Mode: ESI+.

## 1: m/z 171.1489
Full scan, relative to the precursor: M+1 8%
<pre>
55.0547 : 475 = C4H7+
72.0447 : 999 = C3H6NO+ loss of C6H13N
84.0443 : 416 = C4H6NO+ loss of C5H13N
86.8693 : 341
129.9961 : 381
</pre>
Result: C9H19N2O+; most likely C9H18N2O as [M+H]+. No structure assigned. Class: Organic carbonic acids and derivatives. Confidence 0.80. RT 29.2 min. Collision energy 53.
Possible structures for C9H18N2O [M+H]+ (probability): 3-Cyclohexyl-1,1-dimethylurea, CN(C)C(=O)NC1CCCCC1 0.12 | other 0.88

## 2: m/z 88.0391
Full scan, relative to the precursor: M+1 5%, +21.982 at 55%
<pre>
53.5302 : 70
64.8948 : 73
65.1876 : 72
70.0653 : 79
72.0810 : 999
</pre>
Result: The ion is C3H6NO2+. A better scan would help confirm this. Much of the strong signal is not assigned to this ion. RT 29.2 min. Collision energy 53.

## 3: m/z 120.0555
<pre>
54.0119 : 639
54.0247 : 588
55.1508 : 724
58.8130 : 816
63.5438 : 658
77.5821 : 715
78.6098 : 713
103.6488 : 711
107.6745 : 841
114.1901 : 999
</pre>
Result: Ion formula probably C6H6N3+. A better scan would help confirm this. Much of the strong signal is not assigned to this ion. RT 29.2 min. Collision energy 53.

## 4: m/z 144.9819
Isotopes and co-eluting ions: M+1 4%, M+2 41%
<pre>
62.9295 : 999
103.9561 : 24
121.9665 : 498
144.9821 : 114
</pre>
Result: Likely inorganic or metal-containing ion. Confidence 0.80. RT 29.2 min. Collision energy 53.

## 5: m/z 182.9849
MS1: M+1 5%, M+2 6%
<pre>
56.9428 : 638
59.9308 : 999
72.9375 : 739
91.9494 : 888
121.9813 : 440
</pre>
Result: Likely inorganic or metal-containing ion. Confidence 0.65. RT 29.3 min. Collision energy 53.

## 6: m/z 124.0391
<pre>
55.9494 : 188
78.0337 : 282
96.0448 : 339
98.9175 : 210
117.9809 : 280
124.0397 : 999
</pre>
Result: Tentatively Picolinic acid, O=C(O)c1ccccn1 (C6H5NO2, [M+H]+). The spectrum may be mixed. RT 29.2 min. Collision energy 53.

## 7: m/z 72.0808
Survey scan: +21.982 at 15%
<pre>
50.7360 : 88
54.3661 : 80
55.0547 : 759 = C4H7+ loss of NH3
56.0500 : 95 = C3H6N+ loss of CH4
57.0578 : 392
62.4734 : 89
66.2529 : 95
67.1623 : 89
72.0811 : 999 = C4H10N+ precursor
</pre>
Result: C4H10N+; most likely C4H9N as [M+H]+. No structure assigned. Confidence 0.85. RT 29.3 min. Collision energy 53.

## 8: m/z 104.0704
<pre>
58.0656 : 671 = C3H8N+ loss of CH2O2
59.0733 : 47
59.9344 : 27
60.0812 : 999 = C3H10N+ loss of CO2
</pre>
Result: C4H10NO2+; most likely C4H9NO2 as [M+H]+. No structure assigned. Confidence 0.74. The spectrum may be mixed. RT 29.3 min. Collision energy 53.

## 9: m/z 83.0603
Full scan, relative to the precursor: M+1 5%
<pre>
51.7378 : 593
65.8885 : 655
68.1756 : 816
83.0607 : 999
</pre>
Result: The ion is C4H7N2+. A better scan would help confirm this. Much of the strong signal is not assigned to this ion. RT 29.4 min. Collision energy 53.

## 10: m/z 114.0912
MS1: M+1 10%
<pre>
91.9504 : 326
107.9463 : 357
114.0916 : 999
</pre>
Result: The ion is C6H12NO+. A better scan would help confirm this. RT 29.2 min. Collision energy 53.

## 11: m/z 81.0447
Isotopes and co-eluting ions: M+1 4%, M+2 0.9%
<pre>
53.9979 : 143
54.0344 : 999 = C3H4N+ loss of HCN
65.8608 : 45
81.0449 : 370 = C4H5N2+ precursor
</pre>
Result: C4H5N2+; most likely C4H4N2 as [M+H]+. No structure assigned. Confidence 0.88. RT 29.4 min. Collision energy 53.
Possible structures for C4H4N2 [M+H]+ (probability): Pyrimidine, c1cncnc1 0.29 | Pyridazine, c1ccnnc1 0.07 | Pyrazine, c1cnccn1 0.07 | other 0.57

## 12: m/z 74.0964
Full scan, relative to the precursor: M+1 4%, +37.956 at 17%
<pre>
51.8911 : 25
56.0499 : 65
57.0702 : 38 = C4H9+ loss of NH3
58.0656 : 106 = C3H8N+ loss of CH4
59.0735 : 87
62.7776 : 33
63.1548 : 34
70.4551 : 34
74.0967 : 999 = C4H12N+ precursor
</pre>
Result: The ion is C4H12N+. Class: Organonitrogen compounds. Confidence 1.00. RT 29.3 min. Collision energy 53.
Possible structures (probability): Tetramethylammonium, C[N+](C)(C)C as [M]+ 0.30 | N,N-Dimethylethylamine, CCN(C)C as [M+H]+ 0.09 | other 0.61

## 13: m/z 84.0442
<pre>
56.0499 : 318 = C3H6N+ loss of CO
64.0894 : 76
84.0447 : 999 = C4H6NO+ precursor
</pre>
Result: C4H6NO+; most likely C4H5NO as [M+H]+. No structure assigned. A better scan would help confirm this. Confidence 0.79. The spectrum may be mixed. RT 29.3 min. Collision energy 53.

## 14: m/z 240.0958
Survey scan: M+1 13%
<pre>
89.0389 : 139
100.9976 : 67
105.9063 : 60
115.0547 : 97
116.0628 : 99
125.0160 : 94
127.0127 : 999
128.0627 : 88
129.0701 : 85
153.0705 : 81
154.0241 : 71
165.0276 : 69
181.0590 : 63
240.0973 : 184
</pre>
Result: The ion is C13H17ClNO+. What was isolated is the M+2 isotope of that ion. RT 29.2 min. Collision energy 53.

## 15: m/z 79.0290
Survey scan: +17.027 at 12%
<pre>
52.0187 : 999 = C3H2N+ loss of HCN
52.6718 : 117
56.0934 : 114
65.8633 : 124
</pre>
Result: C4H3N2+; most likely C4H2N2 as [M+H]+. No structure assigned. A better scan would help confirm this. Confidence 0.82. RT 29.3 min. Collision energy 53.
Possible structures for C4H2N2 [M+H]+ (probability): fumaronitrile, N#CC=CC#N 0.10 | other 0.90

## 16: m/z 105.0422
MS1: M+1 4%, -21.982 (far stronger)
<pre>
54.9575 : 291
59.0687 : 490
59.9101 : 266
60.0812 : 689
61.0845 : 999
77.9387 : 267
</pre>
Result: Ion formula probably C4H6N2Na+. This ion alone may not settle the call. Much of the strong signal is not assigned to this ion. RT 29.2 min. Collision energy 53.

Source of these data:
Species: Rattus norvegicus
Instrument: Thermo Q Exactive Orbitrap
Sample metadata: time: 3 weeks treatment; health: control (group housed); treatment: vehicle (saline); material: serum; chromatography: HILIC; SeQuant ZIC-HILIC (150 x 2.1mm,5um); group: Control
Project: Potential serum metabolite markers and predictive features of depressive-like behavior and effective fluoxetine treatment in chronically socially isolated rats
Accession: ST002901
